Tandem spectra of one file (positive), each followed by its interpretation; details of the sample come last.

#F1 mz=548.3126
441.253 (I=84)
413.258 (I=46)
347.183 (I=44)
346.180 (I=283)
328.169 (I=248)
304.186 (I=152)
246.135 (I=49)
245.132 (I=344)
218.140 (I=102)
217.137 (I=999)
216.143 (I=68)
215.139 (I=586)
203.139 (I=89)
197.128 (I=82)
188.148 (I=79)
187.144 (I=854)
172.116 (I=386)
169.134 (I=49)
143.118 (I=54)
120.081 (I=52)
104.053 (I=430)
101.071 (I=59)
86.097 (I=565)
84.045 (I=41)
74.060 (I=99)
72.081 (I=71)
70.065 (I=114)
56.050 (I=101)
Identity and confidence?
Fragments with one fitting formula: 120.081 C8H10N+, 101.071 C4H9N2O+, 86.097 C5H12N+, 74.060 C3H8NO+, 72.081 C4H10N+, 70.065 C4H8N+, 56.050 C3H6N+. Often a marker: 86.097 (leucine or isoleucine immonium); isomers are possible. tR 152 s.

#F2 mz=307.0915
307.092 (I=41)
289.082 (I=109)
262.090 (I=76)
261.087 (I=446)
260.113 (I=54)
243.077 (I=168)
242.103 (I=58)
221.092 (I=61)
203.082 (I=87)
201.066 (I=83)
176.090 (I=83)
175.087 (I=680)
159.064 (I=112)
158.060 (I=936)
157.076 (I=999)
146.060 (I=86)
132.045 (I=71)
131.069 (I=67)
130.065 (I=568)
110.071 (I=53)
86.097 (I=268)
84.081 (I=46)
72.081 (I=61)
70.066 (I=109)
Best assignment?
C14H15N2O6+; most likely C14H14N2O6 as [M+H]+. No structure assigned. Estimated probability 0.75. tR 103 s.
Fragment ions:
  70.066 C4H8N+
  72.081 C4H10N+
  84.081 C5H10N+
  130.065 C9H8N+ loss of C5H7NO6
  132.045 C8H6NO+ loss of C6H9NO5
  146.060 C9H8NO+ loss of C5H7NO5
  157.076 C10H9N2+ loss of C4H6O6
  158.060 C10H8NO+ loss of C4H7NO5
  175.087 C10H11N2O+ loss of C4H4O5
  201.066 C11H9N2O2+ loss of C3H6O4
  203.082 C11H11N2O2+ loss of C3H4O4
  221.092 C11H13N2O3+ loss of C3H2O3
  243.077 C13H11N2O3+ loss of CH2O2 + H2O
  261.087 C13H13N2O4+ loss of CH2O2
  289.082 C14H13N2O5+ loss of H2O
  307.092 precursor

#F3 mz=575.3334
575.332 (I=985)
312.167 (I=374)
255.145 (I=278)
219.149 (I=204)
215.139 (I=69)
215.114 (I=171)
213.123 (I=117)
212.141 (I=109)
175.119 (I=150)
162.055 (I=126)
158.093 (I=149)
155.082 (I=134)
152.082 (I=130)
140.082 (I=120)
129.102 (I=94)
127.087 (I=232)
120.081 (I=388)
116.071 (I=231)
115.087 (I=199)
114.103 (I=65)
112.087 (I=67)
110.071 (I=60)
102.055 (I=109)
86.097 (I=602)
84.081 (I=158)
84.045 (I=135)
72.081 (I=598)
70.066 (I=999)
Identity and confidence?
C27H43N8O6+; most likely C27H42N8O6 as [M+H]+. No structure assigned. Likely class: Polypeptides. Estimated probability 0.89. tR 93 s.
Fragment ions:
  70.066 C4H8N+
  72.081 C4H10N+
  84.045 C4H6NO+
  84.081 C5H10N+
  86.097 C5H12N+
  102.055 C4H8NO2+
  110.071 C5H8N3+
  112.087 C5H10N3+
  114.103 C5H12N3+
  115.087 C5H11N2O+
  116.071 C5H10NO2+
  120.081 C8H10N+
  127.087 C6H11N2O+
  129.102 C6H13N2O+
  140.082 C6H10N3O+
  152.082 C7H10N3O+
  155.082 C7H11N2O2+
  158.093 C6H12N3O2+
  162.055 C9H8NO2+
  175.119 C6H15N4O2+
  213.123 C10H17N2O3+
  215.114 C8H15N4O3+
  215.139 C10H19N2O3+
  219.149 C13H19N2O+
  255.145 C11H19N4O3+
  312.167 C13H22N5O4+
  575.332 precursor

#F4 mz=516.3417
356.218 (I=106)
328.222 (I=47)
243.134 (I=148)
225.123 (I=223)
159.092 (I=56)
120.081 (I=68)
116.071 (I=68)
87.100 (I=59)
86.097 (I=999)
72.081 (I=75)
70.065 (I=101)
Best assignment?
Fragments with one fitting formula: 159.092 C10H11N2+, 120.081 C8H10N+, 116.071 C5H10NO2+, 86.097 C5H12N+, 72.081 C4H10N+, 70.065 C4H8N+. Often a marker: 86.097 (leucine or isoleucine immonium); isomers are possible. tR 172 s.

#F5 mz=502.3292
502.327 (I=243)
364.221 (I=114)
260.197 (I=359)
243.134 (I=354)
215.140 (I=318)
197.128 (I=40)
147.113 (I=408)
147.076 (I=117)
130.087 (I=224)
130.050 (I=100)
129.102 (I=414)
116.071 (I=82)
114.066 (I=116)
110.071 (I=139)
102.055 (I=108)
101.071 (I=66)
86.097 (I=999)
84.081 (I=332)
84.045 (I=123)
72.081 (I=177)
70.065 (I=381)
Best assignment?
Fragments with one fitting formula: 147.113 C6H15N2O2+, 147.076 C5H11N2O3+, 130.087 C6H12NO2+, 130.050 C5H8NO3+, 116.071 C5H10NO2+, 102.055 C4H8NO2+, 101.071 C4H9N2O+, 86.097 C5H12N+, 84.081 C5H10N+, 84.045 C4H6NO+, 72.081 C4H10N+, 70.065 C4H8N+. Often a marker: 86.097 (leucine or isoleucine immonium), 84.081 (lysine or pipecolate immonium), 70.065 (proline immonium); isomers are possible. tR 89 s.

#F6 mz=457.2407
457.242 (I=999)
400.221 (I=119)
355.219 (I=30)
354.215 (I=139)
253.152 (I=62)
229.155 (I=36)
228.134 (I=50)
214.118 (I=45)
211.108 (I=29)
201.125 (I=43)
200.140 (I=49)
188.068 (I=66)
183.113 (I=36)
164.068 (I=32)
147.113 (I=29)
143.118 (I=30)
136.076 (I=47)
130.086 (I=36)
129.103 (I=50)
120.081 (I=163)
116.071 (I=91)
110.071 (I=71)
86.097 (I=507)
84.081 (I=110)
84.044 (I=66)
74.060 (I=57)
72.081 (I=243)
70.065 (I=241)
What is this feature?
Ion formula probably C22H34N4NaO5+. Another ion of the same compound would help confirm this. Estimated probability 0.72. tR 151 s.
Fragment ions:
  70.065 C4H8N+
  72.081 C4H10N+
  74.060 C3H8NO+
  84.044 C4H6NO+
  84.081 C5H10N+
  86.097 C5H12N+
  110.071 C5H8N3+
  116.071 C5H10NO2+
  120.081 C8H10N+
  129.103 C6H13N2O+
  130.086 C6H12NO2+
  136.076 C8H10NO+
  143.118 C7H15N2O+
  164.068 C7H11NNaO2+
  183.113 C9H15N2O2+
  188.068 C9H11NNaO2+
  211.108 C10H15N2O3+
  214.118 C9H16N3O3+
  228.134 C10H18N3O3+
  354.215 C19H29N3NaO2+ loss of C3H5NO3
  457.242 precursor

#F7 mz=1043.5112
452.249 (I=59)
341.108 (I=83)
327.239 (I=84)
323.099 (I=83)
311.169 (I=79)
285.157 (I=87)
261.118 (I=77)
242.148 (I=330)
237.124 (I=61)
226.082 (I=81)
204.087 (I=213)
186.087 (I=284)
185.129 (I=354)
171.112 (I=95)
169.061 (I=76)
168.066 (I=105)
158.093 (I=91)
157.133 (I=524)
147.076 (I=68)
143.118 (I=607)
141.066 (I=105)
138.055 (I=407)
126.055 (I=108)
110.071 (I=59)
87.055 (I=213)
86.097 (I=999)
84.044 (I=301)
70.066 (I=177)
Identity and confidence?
Fragments with one fitting formula: 169.061 C7H9N2O3+, 168.066 C8H10NO3+, 147.076 C5H11N2O3+, 141.066 C6H9N2O2+, 87.055 C3H7N2O+, 86.097 C5H12N+, 84.044 C4H6NO+, 70.066 C4H8N+. Often a marker: 86.097 (leucine or isoleucine immonium), 84.044 (glutamate or glutamine fragment), 70.066 (proline immonium); isomers are possible. tR 115 s.

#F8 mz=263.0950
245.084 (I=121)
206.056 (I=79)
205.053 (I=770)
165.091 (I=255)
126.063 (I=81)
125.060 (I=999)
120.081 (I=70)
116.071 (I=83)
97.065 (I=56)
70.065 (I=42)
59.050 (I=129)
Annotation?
Precursor loses H2O to 245.084. Fragments with one fitting formula: 120.081 C8H10N+, 59.050 C3H7O+. tR 94 s.

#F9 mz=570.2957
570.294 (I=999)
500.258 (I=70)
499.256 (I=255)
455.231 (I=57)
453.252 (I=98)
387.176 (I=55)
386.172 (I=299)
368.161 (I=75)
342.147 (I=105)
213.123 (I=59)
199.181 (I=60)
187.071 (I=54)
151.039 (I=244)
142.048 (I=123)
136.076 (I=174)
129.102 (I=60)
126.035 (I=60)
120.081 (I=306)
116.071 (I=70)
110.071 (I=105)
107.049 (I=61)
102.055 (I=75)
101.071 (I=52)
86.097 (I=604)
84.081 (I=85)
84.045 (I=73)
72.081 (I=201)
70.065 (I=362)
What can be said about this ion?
Fragments with one fitting formula: 120.081 C8H10N+, 116.071 C5H10NO2+, 102.055 C4H8NO2+, 101.071 C4H9N2O+, 86.097 C5H12N+, 84.081 C5H10N+, 84.045 C4H6NO+, 72.081 C4H10N+, 70.065 C4H8N+. Often a marker: 120.081 (phenylalanine immonium), 86.097 (leucine or isoleucine immonium), 70.065 (proline immonium); isomers are possible. tR 152 s.

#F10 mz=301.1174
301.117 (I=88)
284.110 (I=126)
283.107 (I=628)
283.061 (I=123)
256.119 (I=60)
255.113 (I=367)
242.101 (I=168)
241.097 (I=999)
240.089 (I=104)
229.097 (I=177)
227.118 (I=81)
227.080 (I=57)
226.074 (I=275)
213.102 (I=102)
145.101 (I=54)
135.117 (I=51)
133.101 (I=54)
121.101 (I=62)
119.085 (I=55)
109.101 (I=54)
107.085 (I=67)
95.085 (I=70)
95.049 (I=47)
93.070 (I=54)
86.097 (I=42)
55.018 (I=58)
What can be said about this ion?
C16H17N2O4+; most likely C16H16N2O4 as [M+H]+. No structure assigned. Estimated probability 0.86. tR 181 s.
Fragment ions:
  55.018 C3H3O+
  93.070 C7H9+
  95.049 C6H7O+
  95.085 C7H11+
  107.085 C8H11+ loss of C8H6N2O4
  109.101 C8H13+ loss of C8H4N2O4
  119.085 C9H11+ loss of C7H6N2O4
  121.101 C9H13+ loss of C7H4N2O4
  133.101 C10H13+ loss of C6H4N2O4
  145.101 C11H13+ loss of C5H4N2O4
  213.102 C13H13N2O+ loss of C3H4O3
  226.074 C13H10N2O2+•
  227.118 C14H15N2O+ loss of C2H2O3
  229.097 C13H13N2O2+ loss of C3H4O2
  240.089 C14H12N2O2+•
  241.097 C14H13N2O2+ loss of C2H4O2
  255.113 C15H15N2O2+ loss of CH2O2
  283.107 C16H15N2O3+ loss of H2O
  301.117 precursor

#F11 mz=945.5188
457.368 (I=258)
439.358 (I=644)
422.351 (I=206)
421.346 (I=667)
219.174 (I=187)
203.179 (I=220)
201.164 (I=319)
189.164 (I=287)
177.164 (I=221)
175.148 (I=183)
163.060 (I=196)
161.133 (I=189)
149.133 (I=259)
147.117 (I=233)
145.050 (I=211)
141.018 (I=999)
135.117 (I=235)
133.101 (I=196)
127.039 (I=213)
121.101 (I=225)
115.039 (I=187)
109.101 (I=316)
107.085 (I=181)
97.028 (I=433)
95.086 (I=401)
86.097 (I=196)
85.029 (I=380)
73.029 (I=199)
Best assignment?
Fragments with one fitting formula: 161.133 C12H17+, 149.133 C11H17+, 147.117 C11H15+, 135.117 C10H15+, 133.101 C10H13+, 121.101 C9H13+, 115.039 C5H7O3+, 109.101 C8H13+, 107.085 C8H11+, 95.086 C7H11+, 86.097 C5H12N+, 85.029 C4H5O2+, 73.029 C3H5O2+. Often a marker: 86.097 (leucine or isoleucine immonium); isomers are possible. tR 192 s.

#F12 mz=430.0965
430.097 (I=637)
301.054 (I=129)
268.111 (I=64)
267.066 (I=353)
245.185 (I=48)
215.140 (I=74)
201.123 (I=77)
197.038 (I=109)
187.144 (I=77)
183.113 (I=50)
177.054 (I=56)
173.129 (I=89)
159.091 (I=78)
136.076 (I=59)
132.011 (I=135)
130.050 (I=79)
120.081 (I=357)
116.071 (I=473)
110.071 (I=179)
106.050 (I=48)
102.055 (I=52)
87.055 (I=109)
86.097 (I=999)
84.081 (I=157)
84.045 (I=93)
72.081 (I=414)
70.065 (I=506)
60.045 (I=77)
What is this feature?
Precursor loses C5H7NO3 to 301.054. Fragments with one fitting formula: 159.091 C10H11N2+, 130.050 C5H8NO3+, 120.081 C8H10N+, 116.071 C5H10NO2+, 102.055 C4H8NO2+, 87.055 C3H7N2O+, 86.097 C5H12N+, 84.081 C5H10N+, 84.045 C4H6NO+, 72.081 C4H10N+, 70.065 C4H8N+, 60.045 C2H6NO+. Often a marker: 120.081 (phenylalanine immonium), 86.097 (leucine or isoleucine immonium), 84.081 (lysine or pipecolate immonium); isomers are possible. tR 137 s.

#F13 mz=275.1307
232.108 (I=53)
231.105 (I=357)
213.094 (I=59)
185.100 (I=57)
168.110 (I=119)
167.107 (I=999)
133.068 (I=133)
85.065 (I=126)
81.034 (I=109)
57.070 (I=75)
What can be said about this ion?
Formula candidates: C13H23O4S+ 0.57. Top candidate: [M+H]+ of C13H22O4S. If C13H23O4S+: main product ions: 231.105 C11H19O3S+, 213.094 C11H17O2S+, 185.100 C10H17OS+, 167.107 C10H15O2+, 133.068 C6H13OS+, 85.065 C5H9O+, 81.034 C5H5O+, 57.070 C4H9+. tR 146 s.

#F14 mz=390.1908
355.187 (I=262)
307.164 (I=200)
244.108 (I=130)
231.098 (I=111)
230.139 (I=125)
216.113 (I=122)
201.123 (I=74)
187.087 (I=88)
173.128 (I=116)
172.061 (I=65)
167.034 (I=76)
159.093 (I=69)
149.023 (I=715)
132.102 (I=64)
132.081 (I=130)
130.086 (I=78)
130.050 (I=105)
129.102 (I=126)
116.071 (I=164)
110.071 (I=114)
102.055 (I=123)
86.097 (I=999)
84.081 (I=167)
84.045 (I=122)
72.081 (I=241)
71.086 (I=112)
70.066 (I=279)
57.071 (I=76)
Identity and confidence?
Ion formula probably C21H28NO6+. A better scan would help confirm this. Estimated probability 0.81. tR 91 s.
Fragment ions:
  57.071 C4H9+
  70.066 C4H8N+
  71.086 C5H11+
  72.081 C4H10N+
  84.045 C4H6NO+
  84.081 C5H10N+
  86.097 C5H12N+
  102.055 C4H8NO2+
  116.071 C5H10NO2+
  130.050 C5H8NO3+
  130.086 C6H12NO2+
  132.081 C9H10N+
  132.102 C6H14NO2+
  149.023 C8H5O3+
  167.034 C8H7O4+
  172.061 C7H10NO4+
  216.113 C14H16O2+•
  230.139 C11H20NO4+ loss of C10H8O2
  244.108 C15H16O3+•

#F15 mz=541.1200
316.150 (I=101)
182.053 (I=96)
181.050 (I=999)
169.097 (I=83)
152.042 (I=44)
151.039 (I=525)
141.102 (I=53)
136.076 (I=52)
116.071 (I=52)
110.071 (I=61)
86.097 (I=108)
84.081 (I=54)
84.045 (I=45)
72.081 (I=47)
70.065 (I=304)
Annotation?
Fragments with one fitting formula: 136.076 C8H10NO+, 116.071 C5H10NO2+, 86.097 C5H12N+, 84.081 C5H10N+, 70.065 C4H8N+. Often a marker: 70.065 (proline immonium); isomers are possible. tR 109 s.

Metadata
Sample origin: Mus musculus
Acquired on: Q Exactive
Study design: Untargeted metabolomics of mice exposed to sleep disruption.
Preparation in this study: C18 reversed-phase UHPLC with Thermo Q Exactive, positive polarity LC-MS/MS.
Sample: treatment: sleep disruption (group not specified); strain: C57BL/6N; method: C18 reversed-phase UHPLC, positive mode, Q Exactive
Project: ONR MouseStudy
Keywords: Sleep disruption
MassIVE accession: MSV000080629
